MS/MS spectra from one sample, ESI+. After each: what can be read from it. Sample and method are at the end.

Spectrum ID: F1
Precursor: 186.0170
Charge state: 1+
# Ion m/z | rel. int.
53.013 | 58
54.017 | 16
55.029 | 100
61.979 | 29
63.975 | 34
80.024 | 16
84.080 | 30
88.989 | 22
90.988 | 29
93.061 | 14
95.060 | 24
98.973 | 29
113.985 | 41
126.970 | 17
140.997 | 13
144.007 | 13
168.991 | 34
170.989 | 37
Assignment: Ion C5H5ClN5O+, likely [M+H]+ of C5H4ClN5O; structure open. Confidence 0.89. It comes off at 0.4 min.
Chance of each structure for C5H4ClN5O [M+H]+: 2-amino-8-chloro-1,7-dihydropurin-6-one, Nc1nc2nc(Cl)[nH]c2c(=O)[nH]1, p=0.23; not listed, p=0.77

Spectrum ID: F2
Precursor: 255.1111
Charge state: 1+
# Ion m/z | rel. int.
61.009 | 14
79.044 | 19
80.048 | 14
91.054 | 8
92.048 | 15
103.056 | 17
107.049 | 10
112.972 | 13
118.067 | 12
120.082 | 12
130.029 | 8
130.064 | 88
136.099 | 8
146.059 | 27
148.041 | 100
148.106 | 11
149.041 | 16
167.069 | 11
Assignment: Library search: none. No confident formula. Fragments with one fitting formula: 120.082 C8H10N+, 91.054 C7H7+. It comes off at 0.4 min.

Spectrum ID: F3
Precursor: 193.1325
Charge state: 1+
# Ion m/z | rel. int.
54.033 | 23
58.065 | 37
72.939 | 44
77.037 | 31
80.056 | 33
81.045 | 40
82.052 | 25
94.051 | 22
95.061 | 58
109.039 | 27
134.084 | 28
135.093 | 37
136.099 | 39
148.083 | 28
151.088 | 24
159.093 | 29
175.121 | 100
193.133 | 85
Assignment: Ion C11H17N2O+, likely [M+H]+ of C11H16N2O; structure open. It comes off at 0.5 min.

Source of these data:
Source given for the study: Marine sponges, algae and tunicates
Study design: The study prioritised one sponge extract containing a new alkaloid family.
Material: marine sponge n-BuOH extract
Extract: n-BuOH partition of EtOH extract
Method: UPLC-QTOF MS/MS, Agilent 6545
Dataset: Marine Specimens Lab
MassIVE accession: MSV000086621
